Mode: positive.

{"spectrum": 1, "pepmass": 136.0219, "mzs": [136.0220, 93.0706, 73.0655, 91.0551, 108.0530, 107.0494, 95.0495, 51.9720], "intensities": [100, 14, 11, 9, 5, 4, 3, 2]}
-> Unknown. Observed at 16.6 min.

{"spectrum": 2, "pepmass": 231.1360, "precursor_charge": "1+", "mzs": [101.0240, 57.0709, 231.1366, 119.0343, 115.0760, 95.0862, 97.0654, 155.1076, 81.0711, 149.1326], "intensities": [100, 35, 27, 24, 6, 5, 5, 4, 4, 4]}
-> Ion formula C13H20NaO2+; adduct and structure open. This ion alone may not settle the call. Some main peaks are unassigned, so the spectrum may be mixed. Observed at 17.0 min.

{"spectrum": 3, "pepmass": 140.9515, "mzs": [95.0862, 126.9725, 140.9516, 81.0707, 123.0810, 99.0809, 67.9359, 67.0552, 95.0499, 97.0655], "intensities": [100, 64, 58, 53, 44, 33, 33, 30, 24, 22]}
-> No annotation. Observed at 16.8 min.

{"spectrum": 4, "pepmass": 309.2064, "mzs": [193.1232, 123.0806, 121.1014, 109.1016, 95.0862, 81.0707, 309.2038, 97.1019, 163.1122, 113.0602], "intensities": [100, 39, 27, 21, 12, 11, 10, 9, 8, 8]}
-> Ion C18H29O4+, likely [M+H]+ of C18H28O4; structure open. Observed at 17.0 min.
Candidates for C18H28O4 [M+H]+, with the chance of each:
- CCC(C)(C)C(=O)OC12CC3CC(C)(CC(C)(C1)OC3=O)C2 (0.07)
- CCC(C)(C)C(=O)OC12CC3CC(C)(C1)CC(C)(C2)C(=O)O3 (0.06)
- CCC(C)(C)C(=O)OC12CC3(C)CC(CC(C)(C3)C1)OC2=O (0.05)
- not listed (0.82)
Annotated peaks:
- m/z 81.0707 C6H9+
- m/z 95.0862 C7H11+
- m/z 97.1019 C7H13+
- m/z 109.1016 C8H13+
- m/z 113.0602 C6H9O2+
- m/z 121.1014 C9H13+
- m/z 163.1122 C11H15O+
- m/z 193.1232 C12H17O2+

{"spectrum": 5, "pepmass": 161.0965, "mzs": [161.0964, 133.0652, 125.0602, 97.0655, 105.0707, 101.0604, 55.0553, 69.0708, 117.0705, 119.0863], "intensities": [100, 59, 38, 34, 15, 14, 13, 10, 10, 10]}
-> Best ion formula, uncertain: C11H13O+. Observed at 17.0 min.
Annotated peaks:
- m/z 55.0553 C4H7+
- m/z 69.0708 C5H9+ loss of C6H4O
- m/z 97.0655 C6H9O+ loss of C5H4
- m/z 105.0707 C8H9+ loss of C3H4O
- m/z 117.0705 C9H9+ loss of C2H4O
- m/z 119.0863 C9H11+ loss of C2H2O
- m/z 133.0652 C9H9O+ loss of C2H4
- m/z 161.0964 precursor

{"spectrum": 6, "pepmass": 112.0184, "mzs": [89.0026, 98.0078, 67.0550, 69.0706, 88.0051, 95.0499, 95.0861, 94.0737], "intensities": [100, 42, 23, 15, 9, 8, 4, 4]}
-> Unassigned. Observed at 16.8 min.

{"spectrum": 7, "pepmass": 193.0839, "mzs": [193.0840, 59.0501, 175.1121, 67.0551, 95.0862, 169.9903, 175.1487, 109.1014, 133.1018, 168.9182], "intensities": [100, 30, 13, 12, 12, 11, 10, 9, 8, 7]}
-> Ion C9H14NaO3+, likely [M+Na]+ of C9H14O3; structure open. This ion alone may not settle the call. Observed at 17.1 min.
Annotated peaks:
- m/z 59.0501 C3H7O+
- m/z 67.0551 C5H7+
- m/z 95.0862 C7H11+ loss of C2H3NaO3
- m/z 109.1014 C8H13+ loss of CHNaO3
- m/z 193.0840 precursor

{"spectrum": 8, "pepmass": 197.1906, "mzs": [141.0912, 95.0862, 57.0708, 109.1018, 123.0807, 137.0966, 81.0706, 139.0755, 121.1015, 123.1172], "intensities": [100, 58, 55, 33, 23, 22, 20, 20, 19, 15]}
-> Ion C13H25O+, likely [M+H]+ of C13H24O; structure open. Observed at 16.7 min.

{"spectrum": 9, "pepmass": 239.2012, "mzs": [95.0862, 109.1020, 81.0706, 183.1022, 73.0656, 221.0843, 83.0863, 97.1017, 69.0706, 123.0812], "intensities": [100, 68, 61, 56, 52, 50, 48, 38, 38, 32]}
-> Ion C15H27O2+, likely [M+H]+ of C15H26O2; structure open. Observed at 17.1 min.
Annotated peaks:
- m/z 69.0706 C5H9+
- m/z 73.0656 C4H9O+
- m/z 81.0706 C6H9+
- m/z 83.0863 C6H11+
- m/z 95.0862 C7H11+
- m/z 97.1017 C7H13+
- m/z 109.1020 C8H13+

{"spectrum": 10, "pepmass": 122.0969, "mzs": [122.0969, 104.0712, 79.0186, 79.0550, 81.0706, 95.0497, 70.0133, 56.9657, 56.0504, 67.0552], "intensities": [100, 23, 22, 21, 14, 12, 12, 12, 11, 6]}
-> Best ion formula, uncertain: C8H12N+. This spectrum alone may not be enough to confirm it. Observed at 16.6 min.

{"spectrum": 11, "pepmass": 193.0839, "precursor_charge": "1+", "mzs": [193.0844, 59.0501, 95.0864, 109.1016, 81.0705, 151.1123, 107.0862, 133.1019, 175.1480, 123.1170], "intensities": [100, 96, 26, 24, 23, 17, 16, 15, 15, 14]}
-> Ion C9H14NaO3+, likely [M+Na]+ of C9H14O3; structure open. This ion alone may not settle the call. Observed at 16.3 min.
Annotated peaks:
- m/z 59.0501 C3H7O+
- m/z 81.0705 C6H9+
- m/z 95.0864 C7H11+ loss of C2H3NaO3
- m/z 107.0862 C8H11+ loss of CH3NaO3
- m/z 109.1016 C8H13+ loss of CHNaO3
- m/z 193.0844 precursor

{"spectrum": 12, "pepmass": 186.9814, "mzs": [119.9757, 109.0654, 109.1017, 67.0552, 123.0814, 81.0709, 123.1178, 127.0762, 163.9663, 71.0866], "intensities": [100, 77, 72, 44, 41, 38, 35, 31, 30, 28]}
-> No annotation. Observed at 16.8 min.

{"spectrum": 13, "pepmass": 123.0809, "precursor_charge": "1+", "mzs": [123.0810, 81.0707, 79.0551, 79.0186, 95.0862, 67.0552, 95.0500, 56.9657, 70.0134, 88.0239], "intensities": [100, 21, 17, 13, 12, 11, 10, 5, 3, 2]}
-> Ion C8H11O+, likely [M+H]+ of C8H10O; structure open. Observed at 16.6 min.
Annotated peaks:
- m/z 67.0552 C5H7+ loss of C3H4O
- m/z 79.0186 C5H3O+ loss of C3H8
- m/z 79.0551 C6H7+ loss of C2H4O
- m/z 81.0707 C6H9+ loss of C2H2O
- m/z 95.0500 C6H7O+ loss of C2H4
- m/z 95.0862 C7H11+ loss of CO

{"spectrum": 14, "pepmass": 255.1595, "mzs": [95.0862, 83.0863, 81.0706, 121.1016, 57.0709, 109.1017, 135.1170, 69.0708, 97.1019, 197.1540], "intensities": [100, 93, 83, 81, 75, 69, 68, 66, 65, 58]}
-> Ion C14H23O4+, likely [M+H]+ of C14H22O4; structure open. Observed at 17.0 min.
Annotated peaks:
- m/z 57.0709 C4H9+
- m/z 69.0708 C5H9+
- m/z 81.0706 C6H9+
- m/z 83.0863 C6H11+
- m/z 95.0862 C7H11+
- m/z 97.1019 C7H13+
- m/z 109.1017 C8H13+
- m/z 121.1016 C9H13+
- m/z 135.1170 C10H15+
- m/z 197.1540 C12H21O2+ loss of C2H2O2

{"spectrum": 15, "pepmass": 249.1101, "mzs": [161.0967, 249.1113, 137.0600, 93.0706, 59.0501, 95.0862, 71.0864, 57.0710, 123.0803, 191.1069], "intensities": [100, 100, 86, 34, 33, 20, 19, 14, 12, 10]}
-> Best ion formula, uncertain: C12H18NaO4+. Observed at 16.3 min.
Annotated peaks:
- m/z 57.0710 C4H9+
- m/z 59.0501 C3H7O+
- m/z 71.0864 C5H11+
- m/z 93.0706 C7H9+
- m/z 95.0862 C7H11+
- m/z 137.0600 C8H9O2+
- m/z 161.0967 C11H13O+ loss of CH5NaO3
- m/z 191.1069 C12H15O2+ loss of H3NaO2
- m/z 249.1113 precursor

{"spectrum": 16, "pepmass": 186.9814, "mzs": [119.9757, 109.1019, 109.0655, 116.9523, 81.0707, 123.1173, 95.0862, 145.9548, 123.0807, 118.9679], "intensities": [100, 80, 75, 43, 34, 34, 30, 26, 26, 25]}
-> No confident match or formula. Observed at 16.5 min.

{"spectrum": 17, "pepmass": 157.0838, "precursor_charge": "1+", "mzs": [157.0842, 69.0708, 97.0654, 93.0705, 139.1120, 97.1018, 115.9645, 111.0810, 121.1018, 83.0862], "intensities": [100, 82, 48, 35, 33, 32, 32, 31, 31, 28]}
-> Best ion formula, uncertain: C6H14NaO3+. A better scan would help confirm this. Observed at 16.7 min.

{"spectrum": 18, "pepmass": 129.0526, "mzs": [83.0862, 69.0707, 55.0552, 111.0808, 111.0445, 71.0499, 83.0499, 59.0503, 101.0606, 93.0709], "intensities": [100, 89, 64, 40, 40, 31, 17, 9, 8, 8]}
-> Best ion formula, uncertain: C4H10NaO3+. This ion alone may not settle the call. Some main peaks are unassigned, so the spectrum may be mixed. Observed at 16.5 min.

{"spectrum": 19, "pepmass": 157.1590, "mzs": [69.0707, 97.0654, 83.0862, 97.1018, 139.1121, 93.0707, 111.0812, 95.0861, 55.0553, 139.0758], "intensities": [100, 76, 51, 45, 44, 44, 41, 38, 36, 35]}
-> Ion C10H21O+, likely [M+H]+ of C10H20O; structure open. Observed at 16.8 min.

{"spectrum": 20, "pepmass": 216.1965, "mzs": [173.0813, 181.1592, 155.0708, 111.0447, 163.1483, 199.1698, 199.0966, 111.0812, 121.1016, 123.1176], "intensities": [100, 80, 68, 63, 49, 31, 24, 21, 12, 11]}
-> Ion C12H26NO2+, likely [M+NH4]+ of C12H22O2; structure open. Observed at 17.1 min.
Candidates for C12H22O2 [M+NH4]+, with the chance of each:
- gamma-Dodecalactone, CCCCCCCCC1CCC(=O)O1 (0.06)
- 5-heptyl-3-methyloxolan-2-one, CCCCCCCC1CC(C)C(=O)O1 (0.05)
- 10-Methylundecan-4-olide, CC(C)CCCCCC1CCC(=O)O1 (0.03)
- not listed (0.86)
Annotated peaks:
- m/z 111.0812 C7H11O+
- m/z 121.1016 C9H13+ loss of C3H13NO2
- m/z 123.1176 C9H15+ loss of C3H11NO2
- m/z 163.1483 C12H19+ loss of 2 H2O + NH3
- m/z 181.1592 C12H21O+ loss of H2O + NH3
- m/z 199.1698 C12H23O2+ loss of NH3

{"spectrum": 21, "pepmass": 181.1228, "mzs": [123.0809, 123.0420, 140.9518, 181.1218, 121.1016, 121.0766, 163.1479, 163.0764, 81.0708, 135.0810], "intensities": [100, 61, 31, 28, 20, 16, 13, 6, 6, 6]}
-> Ion formula C11H17O2+; adduct and structure open. Observed at 16.6 min.

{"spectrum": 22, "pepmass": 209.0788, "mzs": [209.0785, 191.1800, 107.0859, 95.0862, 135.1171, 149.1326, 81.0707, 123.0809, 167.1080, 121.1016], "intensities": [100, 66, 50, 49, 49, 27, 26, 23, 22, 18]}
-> Best ion formula, uncertain: C9H14NaO4+. This ion alone may not settle the call. Observed at 16.7 min.
Annotated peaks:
- m/z 81.0707 C6H9+
- m/z 95.0862 C7H11+
- m/z 107.0859 C8H11+
- m/z 209.0785 precursor

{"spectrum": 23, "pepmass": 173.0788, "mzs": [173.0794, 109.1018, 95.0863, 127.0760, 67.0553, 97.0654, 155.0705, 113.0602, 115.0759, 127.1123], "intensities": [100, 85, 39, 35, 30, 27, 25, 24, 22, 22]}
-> Best ion formula, uncertain: C6H14NaO4+. This spectrum alone may not be enough to confirm it. Observed at 16.7 min.

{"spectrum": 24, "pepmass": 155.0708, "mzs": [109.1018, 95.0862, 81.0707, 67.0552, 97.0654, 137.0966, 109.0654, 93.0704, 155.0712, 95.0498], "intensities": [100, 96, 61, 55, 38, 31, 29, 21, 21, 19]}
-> Ion formula C8H11O3+; adduct and structure open. Observed at 16.6 min.
Annotated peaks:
- m/z 67.0552 C5H7+ loss of C3H4O3
- m/z 81.0707 C6H9+ loss of C2H2O3
- m/z 93.0704 C7H9+ loss of CH2O3
- m/z 95.0498 C6H7O+ loss of C2H4O2
- m/z 97.0654 C6H9O+ loss of C2H2O2
- m/z 109.0654 C7H9O+ loss of CH2O2
- m/z 155.0712 precursor

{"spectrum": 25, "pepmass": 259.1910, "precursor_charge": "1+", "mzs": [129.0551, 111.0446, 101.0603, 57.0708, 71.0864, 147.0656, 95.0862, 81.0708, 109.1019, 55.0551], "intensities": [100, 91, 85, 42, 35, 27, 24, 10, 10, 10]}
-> [M+H]+ of C14H26O4; probably Mono(2-ethylhexyl) adipate, CCCCC(CC)COC(=O)CCCCC(=O)O or a near isomer. Observed at 16.7 min.
Candidates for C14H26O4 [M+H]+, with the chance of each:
- Mono(2-ethylhexyl) adipate, CCCCC(CC)COC(=O)CCCCC(=O)O (0.39)
- Diisobutyl adipate, CC(C)COC(=O)CCCCC(=O)OCC(C)C (0.04)
- not listed (0.57)
Annotated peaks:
- m/z 55.0551 C4H7+
- m/z 57.0708 C4H9+
- m/z 71.0864 C5H11+
- m/z 81.0708 C6H9+
- m/z 95.0862 C7H11+
- m/z 101.0603 C5H9O2+
- m/z 109.1019 C8H13+
- m/z 111.0446 C6H7O2+
- m/z 129.0551 C6H9O3+
- m/z 147.0656 C6H11O4+

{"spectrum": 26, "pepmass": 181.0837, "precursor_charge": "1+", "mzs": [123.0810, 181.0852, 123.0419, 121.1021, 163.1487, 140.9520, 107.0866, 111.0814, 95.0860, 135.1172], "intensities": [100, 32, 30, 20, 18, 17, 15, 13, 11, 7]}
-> Best ion formula, uncertain: C8H14NaO3+. This spectrum alone may not be enough to confirm it. Observed at 17.0 min.
Annotated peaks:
- m/z 95.0860 C7H11+ loss of CH3NaO3
- m/z 107.0866 C8H11+ loss of H3NaO3
- m/z 111.0814 C7H11O+ loss of CH3NaO2
- m/z 123.0419 C5H8NaO2+ loss of C3H6O
- m/z 181.0852 precursor

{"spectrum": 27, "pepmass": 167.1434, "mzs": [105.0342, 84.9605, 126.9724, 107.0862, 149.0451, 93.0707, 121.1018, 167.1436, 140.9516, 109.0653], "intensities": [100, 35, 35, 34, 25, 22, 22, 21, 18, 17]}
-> Ion formula C11H19O+; adduct and structure open. Observed at 16.6 min.

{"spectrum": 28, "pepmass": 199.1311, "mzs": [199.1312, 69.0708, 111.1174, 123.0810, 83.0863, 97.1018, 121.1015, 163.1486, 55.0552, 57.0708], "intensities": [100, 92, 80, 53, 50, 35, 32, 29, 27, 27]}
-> By mass alone: 57.0708 C4H9+. Tentative formulas, best first: C9H20NaO3+, score 0.19. Observed at 16.6 min.

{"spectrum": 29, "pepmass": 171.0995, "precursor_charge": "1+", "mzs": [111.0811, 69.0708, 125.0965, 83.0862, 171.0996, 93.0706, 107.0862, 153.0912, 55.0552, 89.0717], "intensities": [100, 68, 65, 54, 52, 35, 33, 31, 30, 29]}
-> Unknown. Observed at 17.0 min.

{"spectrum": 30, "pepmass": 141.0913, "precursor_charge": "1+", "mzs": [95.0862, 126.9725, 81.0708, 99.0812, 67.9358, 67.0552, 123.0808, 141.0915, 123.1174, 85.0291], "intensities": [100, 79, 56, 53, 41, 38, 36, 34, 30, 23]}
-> Ion C8H13O2+, likely [M+H]+ of C8H12O2; structure open. Observed at 16.9 min.
Annotated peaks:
- m/z 67.0552 C5H7+ loss of C3H6O2
- m/z 81.0708 C6H9+ loss of C2H4O2
- m/z 85.0291 C4H5O2+ loss of C4H8
- m/z 95.0862 C7H11+ loss of CH2O2
- m/z 99.0812 C6H11O+ loss of C2H2O
- m/z 141.0915 precursor

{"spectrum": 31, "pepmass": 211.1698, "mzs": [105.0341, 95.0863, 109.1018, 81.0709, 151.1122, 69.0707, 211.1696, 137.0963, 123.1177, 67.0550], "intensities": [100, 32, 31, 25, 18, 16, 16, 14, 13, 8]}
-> Ion C13H23O2+, likely [M+H]+ of C13H22O2; structure open. Observed at 16.8 min.
Annotated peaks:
- m/z 67.0550 C5H7+
- m/z 69.0707 C5H9+
- m/z 81.0709 C6H9+
- m/z 95.0863 C7H11+
- m/z 109.1018 C8H13+
- m/z 123.1177 C9H15+ loss of C4H8O2
- m/z 137.0963 C9H13O+ loss of C4H10O
- m/z 151.1122 C10H15O+ loss of C3H8O
- m/z 211.1696 precursor

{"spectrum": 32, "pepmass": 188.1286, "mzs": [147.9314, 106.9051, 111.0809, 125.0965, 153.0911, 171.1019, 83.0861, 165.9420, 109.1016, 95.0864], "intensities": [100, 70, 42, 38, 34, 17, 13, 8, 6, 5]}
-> Ion C9H18NO3+, likely [M+NH4]+ of C9H14O3; structure open. Some main peaks are unassigned, so the spectrum may be mixed. Observed at 16.6 min.

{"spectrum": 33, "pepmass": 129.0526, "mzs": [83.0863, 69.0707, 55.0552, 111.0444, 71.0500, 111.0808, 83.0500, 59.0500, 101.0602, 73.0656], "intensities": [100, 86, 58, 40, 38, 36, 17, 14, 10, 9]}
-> Best ion formula, uncertain: C4H10NaO3+. This ion alone may not settle the call. Some main peaks are unassigned, so the spectrum may be mixed. Observed at 17.0 min.

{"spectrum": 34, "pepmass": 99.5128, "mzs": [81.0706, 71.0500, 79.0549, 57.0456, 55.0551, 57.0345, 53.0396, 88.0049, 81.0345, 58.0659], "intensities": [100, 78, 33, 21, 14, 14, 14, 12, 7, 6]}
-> No confident match or formula. Observed at 16.8 min.

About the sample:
Source given for the study: C57BL/6
Mass spectrometer: Q-Exactive
Study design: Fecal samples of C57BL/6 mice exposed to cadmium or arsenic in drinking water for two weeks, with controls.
Sample metadata: method: nanoLC Q-Exactive positive DDA
Data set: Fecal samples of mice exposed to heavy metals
